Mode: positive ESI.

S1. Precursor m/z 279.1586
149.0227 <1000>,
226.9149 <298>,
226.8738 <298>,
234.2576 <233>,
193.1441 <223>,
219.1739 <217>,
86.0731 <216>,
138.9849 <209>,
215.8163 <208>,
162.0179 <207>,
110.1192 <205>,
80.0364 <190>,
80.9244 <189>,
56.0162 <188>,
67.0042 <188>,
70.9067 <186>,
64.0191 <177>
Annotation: C16H23O4+; most likely C16H22O4 as [M+H]+. No structure assigned. Observed at 531 s.

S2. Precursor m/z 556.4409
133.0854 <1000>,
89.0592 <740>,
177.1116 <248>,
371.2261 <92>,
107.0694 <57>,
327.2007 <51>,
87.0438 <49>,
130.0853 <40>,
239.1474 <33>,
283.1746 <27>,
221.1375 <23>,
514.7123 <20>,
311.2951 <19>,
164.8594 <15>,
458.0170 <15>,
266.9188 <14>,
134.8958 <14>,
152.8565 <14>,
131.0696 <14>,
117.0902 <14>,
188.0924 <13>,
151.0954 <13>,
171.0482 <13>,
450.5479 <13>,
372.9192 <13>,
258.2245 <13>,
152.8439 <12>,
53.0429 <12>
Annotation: [M+NH4]+ of C28H58O9; a weak lead is Octaethylene glycol monododecyl ether, CCCCCCCCCCCCOCCOCCOCCOCCOCCOCCOCCOCCO or something close to it. Class: Organooxygen compounds. (p = 0.70). Observed at 605 s.
Peaks: 371.2261 C16H35O9+ loss of C12H27N; 327.2007 C14H31O8+; 177.1116 C8H17O4+; 133.0854 C6H13O3+; 107.0694 C4H11O3+; 89.0592 C4H9O2+; 87.0438 C4H7O2+
Possible structures for C28H58O9 [M+NH4]+ (probability): 0.70 Octaethylene glycol monododecyl ether, CCCCCCCCCCCCOCCOCCOCCOCCOCCOCCOCCOCCO; 0.30 none of these

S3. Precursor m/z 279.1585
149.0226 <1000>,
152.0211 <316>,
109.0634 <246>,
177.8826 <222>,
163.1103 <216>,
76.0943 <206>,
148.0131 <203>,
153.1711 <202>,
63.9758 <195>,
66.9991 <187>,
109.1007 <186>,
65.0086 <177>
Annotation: C16H23O4+; most likely C16H22O4 as [M+H]+. No structure assigned. Observed at 592 s.

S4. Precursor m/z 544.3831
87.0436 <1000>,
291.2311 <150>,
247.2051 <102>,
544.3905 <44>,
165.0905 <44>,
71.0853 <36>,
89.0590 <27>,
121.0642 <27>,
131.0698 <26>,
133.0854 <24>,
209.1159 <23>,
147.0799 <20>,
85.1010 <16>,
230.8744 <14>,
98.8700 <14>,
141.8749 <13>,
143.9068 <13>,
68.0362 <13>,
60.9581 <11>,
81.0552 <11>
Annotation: [M+NH4]+ of C29H50O8; best candidate, uncertain: CCCCCCCCCc1ccc(OCCOCCOCCOCCOCCOCCOC(C)=O)cc1. Class: Phenol ethers. (p = 0.68). Observed at 627 s.
Peaks: 291.2311 C19H31O2+; 247.2051 C17H27O+; 165.0905 C10H13O2+; 87.0436 C4H7O2+
Possible structures for C29H50O8 [M+NH4]+ (probability): 0.68 CCCCCCCCCc1ccc(OCCOCCOCCOCCOCCOCCOC(C)=O)cc1; 0.03 CCCCCCCCCc1ccc(OCCOCCOCCOCCOCCOCCOCC=O)cc1; 0.29 none of these

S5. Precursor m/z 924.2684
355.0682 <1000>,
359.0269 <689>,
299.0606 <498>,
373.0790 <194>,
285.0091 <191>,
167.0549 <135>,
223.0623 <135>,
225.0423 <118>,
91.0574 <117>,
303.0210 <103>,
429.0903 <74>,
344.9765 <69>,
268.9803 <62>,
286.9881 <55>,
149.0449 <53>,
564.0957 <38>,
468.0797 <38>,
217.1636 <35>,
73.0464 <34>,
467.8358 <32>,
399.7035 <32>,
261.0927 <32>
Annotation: Reads as siloxane background ion. (p = 0.95). Observed at 661 s.

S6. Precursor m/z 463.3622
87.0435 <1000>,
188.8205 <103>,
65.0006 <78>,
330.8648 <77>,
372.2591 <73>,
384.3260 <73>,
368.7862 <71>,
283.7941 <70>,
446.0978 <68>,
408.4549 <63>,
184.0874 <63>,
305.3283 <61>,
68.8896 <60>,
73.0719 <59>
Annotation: Ion formula probably C25H51O7+. This scan alone may not settle the call. (p = 0.79). Observed at 640 s.
Peaks: 87.0435 C4H7O2+

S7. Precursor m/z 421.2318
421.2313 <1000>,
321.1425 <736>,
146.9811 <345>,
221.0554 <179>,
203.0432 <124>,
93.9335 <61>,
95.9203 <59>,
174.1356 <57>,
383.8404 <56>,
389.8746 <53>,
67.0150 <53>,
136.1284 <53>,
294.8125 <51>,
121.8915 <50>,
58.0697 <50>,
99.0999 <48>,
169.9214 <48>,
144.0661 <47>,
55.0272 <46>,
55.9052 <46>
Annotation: [M+Na]+ of C18H39O7P; best candidate, uncertain: Tri(butoxyethyl)phosphate, CCCCOCCOP(=O)(OCCOCCCC)OCCOCCCC. Class: Organic phosphoric acids and derivatives. This scan alone may not settle the call. (p = 0.58). Observed at 579 s.
Peaks: 421.2313 C18H39NaO7P+ precursor; 321.1425 C12H27NaO6P+ loss of C6H12O; 203.0432 C6H13NaO4P+; 146.9811 C2H5NaO4P+; 67.0150 C2H4NaO+
Possible structures for C18H39O7P [M+Na]+ (probability): 0.62 Tri(butoxyethyl)phosphate, CCCCOCCOP(=O)(OCCOCCCC)OCCOCCCC; 0.38 none of these

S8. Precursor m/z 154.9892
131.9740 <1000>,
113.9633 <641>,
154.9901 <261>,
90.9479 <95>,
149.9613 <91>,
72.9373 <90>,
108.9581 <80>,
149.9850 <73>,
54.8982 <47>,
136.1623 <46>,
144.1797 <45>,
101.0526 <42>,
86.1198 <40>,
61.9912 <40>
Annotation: Reads as inorganic or metal-containing ion. (p = 0.80). Observed at 582 s.

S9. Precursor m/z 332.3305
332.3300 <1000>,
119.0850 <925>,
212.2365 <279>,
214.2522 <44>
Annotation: Likely dodecyl-[(4-ethylphenyl)methyl]-dimethylazanium, CCCCCCCCCCCC[N+](C)(C)Cc1ccc(CC)cc1 or a close isomer (C23H42N, [M]+). Class: Benzene and substituted derivatives. (p = 0.72). Observed at 550 s.
Peaks: 332.3300 C23H42N+ precursor; 214.2522 C14H32N+ loss of C9H10; 212.2365 C14H30N+ loss of C9H12; 119.0850 C9H11+
Possible structures for C23H42N [M]+ (probability): 0.72 dodecyl-[(4-ethylphenyl)methyl]-dimethylazanium, CCCCCCCCCCCC[N+](C)(C)Cc1ccc(CC)cc1; 0.28 none of these

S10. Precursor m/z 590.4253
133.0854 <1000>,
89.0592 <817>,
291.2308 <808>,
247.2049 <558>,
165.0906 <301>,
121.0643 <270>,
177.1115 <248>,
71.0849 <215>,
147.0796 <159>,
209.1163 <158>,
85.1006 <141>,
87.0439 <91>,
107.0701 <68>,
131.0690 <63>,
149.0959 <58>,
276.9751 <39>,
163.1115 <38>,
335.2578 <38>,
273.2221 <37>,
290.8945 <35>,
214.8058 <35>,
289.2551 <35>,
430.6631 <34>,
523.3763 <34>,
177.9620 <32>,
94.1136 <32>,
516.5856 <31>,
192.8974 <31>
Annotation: [M+NH4]+ of C31H56O9; a weak lead is CCCCCCCCCc1ccc(OCCOCCOCCOCCOCCOCCOCCOCCO)cc1 or something close to it. Class: Phenol ethers. (p = 0.52). Observed at 597 s.
Peaks: 291.2308 C19H31O2+; 247.2049 C17H27O+; 209.1163 C12H17O3+; 165.0906 C10H13O2+; 149.0959 C10H13O+; 147.0796 C10H11O+; 131.0690 C6H11O3+; 121.0643 C8H9O+; 107.0701 C4H11O3+; 87.0439 C4H7O2+; 85.1006 C6H13+; 71.0849 C5H11+
Possible structures for C31H56O9 [M+NH4]+ (probability): 0.30 CCCCCCCCCc1ccc(OCCOCCOCCOCCOCCOCCOCCOCCO)cc1; 0.20 CCCCCCC(C)(C)c1ccc(OCCOCCOCCOCCOCCOCCOCCOCCO)cc1; 0.50 none of these

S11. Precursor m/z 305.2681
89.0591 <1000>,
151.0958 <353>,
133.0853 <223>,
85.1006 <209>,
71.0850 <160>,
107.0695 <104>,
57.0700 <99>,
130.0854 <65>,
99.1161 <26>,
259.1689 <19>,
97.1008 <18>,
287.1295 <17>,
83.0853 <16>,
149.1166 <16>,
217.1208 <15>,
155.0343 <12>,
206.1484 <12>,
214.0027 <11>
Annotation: Likely 2-[2-(2-undecoxyethoxy)ethoxy]ethanol, CCCCCCCCCCCOCCOCCOCCO or a close isomer (C17H36O4, [M+H]+). Class: Organooxygen compounds. (p = 0.71). Observed at 595 s.
Peaks: 151.0958 C6H15O4+ loss of C11H22; 107.0695 C4H11O3+ loss of C13H26O; 85.1006 C6H13+; 71.0850 C5H11+; 57.0700 C4H9+
Possible structures for C17H36O4 [M+H]+ (probability): 0.71 2-[2-(2-undecoxyethoxy)ethoxy]ethanol, CCCCCCCCCCCOCCOCCOCCO; 0.04 2-[2-[2-(2-methyldecoxy)ethoxy]ethoxy]ethanol, CCCCCCCCC(C)COCCOCCOCCO; 0.25 none of these

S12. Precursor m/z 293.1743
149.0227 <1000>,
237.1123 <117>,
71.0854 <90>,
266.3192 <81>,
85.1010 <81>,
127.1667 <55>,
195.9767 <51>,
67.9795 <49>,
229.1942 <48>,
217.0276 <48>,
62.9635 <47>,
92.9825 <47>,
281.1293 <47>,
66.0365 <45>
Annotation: [M+H]+ of C17H24O4; a weak lead is 2-nonoxycarbonylbenzoic acid, CCCCCCCCCOC(=O)c1ccccc1C(=O)O or something close to it. Class: Benzene and substituted derivatives. (p = 0.51). Observed at 573 s.
Peaks: 149.0227 C8H5O3+ loss of C9H20O; 85.1010 C6H13+; 71.0854 C5H11+
Possible structures for C17H24O4 [M+H]+ (probability): 0.18 monoisononyl phthalate, CC(C)CCCCCCOC(=O)c1ccccc1C(=O)O; 0.17 2-nonoxycarbonylbenzoic acid, CCCCCCCCCOC(=O)c1ccccc1C(=O)O; 0.65 none of these

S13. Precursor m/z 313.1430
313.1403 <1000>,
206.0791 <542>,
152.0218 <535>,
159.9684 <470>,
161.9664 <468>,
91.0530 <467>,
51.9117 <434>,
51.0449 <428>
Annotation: Ion formula C19H21O4+; adduct and structure open. This scan alone may not settle the call. Observed at 586 s.

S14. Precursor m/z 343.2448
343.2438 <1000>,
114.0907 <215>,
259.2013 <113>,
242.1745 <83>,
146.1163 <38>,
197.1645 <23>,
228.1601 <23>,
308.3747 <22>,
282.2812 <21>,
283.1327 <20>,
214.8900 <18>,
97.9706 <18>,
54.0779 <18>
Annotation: Ion formula C17H36NaO5+; adduct and structure open. This ion alone may not settle the call. Observed at 545 s.

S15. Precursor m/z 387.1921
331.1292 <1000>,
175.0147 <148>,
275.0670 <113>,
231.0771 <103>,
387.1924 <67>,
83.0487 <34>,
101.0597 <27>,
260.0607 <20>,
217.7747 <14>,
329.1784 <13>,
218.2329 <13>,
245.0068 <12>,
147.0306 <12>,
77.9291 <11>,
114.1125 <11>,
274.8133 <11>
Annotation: Neutral losses: C4H8 to 331.1292. Tentative formulas, best first: C19H32O6P+ (score 0.50, explains 70%); C24H28NaO3+ (score 0.09, explains 70%). Observed at 510 s.

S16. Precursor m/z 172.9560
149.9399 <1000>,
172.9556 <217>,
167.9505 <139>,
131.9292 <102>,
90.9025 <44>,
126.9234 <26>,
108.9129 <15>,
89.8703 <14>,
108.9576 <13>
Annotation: Reads as inorganic or metal-containing ion. (p = 0.80). Observed at 588 s.

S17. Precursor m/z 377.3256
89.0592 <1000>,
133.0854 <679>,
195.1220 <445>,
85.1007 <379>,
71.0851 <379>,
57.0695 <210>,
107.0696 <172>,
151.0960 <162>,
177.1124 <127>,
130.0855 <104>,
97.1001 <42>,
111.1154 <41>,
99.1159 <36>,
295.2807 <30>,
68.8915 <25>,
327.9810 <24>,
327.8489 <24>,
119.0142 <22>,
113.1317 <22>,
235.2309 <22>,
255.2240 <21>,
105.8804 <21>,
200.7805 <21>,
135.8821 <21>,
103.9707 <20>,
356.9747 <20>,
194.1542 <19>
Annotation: [M+H]+ of C21H44O5; a weak lead is 2-[2-[2-(2-tridecoxyethoxy)ethoxy]ethoxy]ethanol, CCCCCCCCCCCCCOCCOCCOCCOCCO or something close to it. Class: Organooxygen compounds. (p = 0.58). Observed at 618 s.
Peaks: 195.1220 C8H19O5+ loss of C13H26; 151.0960 C6H15O4+; 111.1154 C8H15+; 107.0696 C4H11O3+; 97.1001 C7H13+; 85.1007 C6H13+; 71.0851 C5H11+; 57.0695 C4H9+
Possible structures for C21H44O5 [M+H]+ (probability): 0.58 2-[2-[2-(2-tridecoxyethoxy)ethoxy]ethoxy]ethanol, CCCCCCCCCCCCCOCCOCCOCCOCCO; 0.42 none of these

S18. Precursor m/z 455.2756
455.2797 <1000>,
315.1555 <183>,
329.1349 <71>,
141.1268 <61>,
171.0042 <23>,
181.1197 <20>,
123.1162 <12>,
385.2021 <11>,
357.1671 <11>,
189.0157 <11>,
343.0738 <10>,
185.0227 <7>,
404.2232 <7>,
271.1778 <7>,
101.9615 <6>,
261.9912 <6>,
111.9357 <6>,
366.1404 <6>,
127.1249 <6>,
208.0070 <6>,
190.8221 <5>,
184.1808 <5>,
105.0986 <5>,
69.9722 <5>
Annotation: Tentative formulas, best first: C21H44O8P+ (score 0.55, explains 62%); C26H40NaO5+ (score 0.10, explains 64%). If right, neutral C21H43O8P, [M+H]+. Assuming C21H44O8P+: main product ions: 357.1671 C14H30O8P+, 329.1349 C12H26O8P+, 315.1555 C12H28O7P+, 189.0157 C3H10O7P+, 171.0042 C3H8O6P+, 141.1268 C9H17O+, 123.1162 C9H15+. Observed at 669 s.

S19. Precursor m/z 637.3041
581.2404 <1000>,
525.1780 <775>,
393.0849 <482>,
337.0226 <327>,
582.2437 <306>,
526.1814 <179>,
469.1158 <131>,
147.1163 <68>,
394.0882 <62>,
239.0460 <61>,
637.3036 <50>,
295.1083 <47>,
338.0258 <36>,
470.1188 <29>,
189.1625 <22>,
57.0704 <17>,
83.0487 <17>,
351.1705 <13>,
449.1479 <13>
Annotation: Ion formula probably C33H51O8P2+. (p = 0.58). Observed at 635 s.
Peaks: 637.3036 C33H51O8P2+ precursor; 581.2404 C29H43O8P2+ loss of C4H8; 525.1780 C25H35O8P2+ loss of C8H16; 469.1158 C21H27O8P2+ loss of C12H24; 393.0849 C15H23O8P2+; 337.0226 C11H15O8P2+; 295.1083 C15H20O4P+; 239.0460 C11H12O4P+; 147.1163 C11H15+
Possible structures for C33H50O8P2 [M+H]+ (probability): 0.47 CC(C)(C)c1ccc(OP2(=O)OCC3(CO2)COP(=O)(Oc2ccc(C(C)(C)C)cc2C(C)(C)C)OC3)c(C(C)(C)C)c1; 0.53 none of these

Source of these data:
Mass spectrometer: Q Exactive
Sample metadata: run type: blank
Project: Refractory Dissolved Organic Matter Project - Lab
Tags: dissolved organic matter
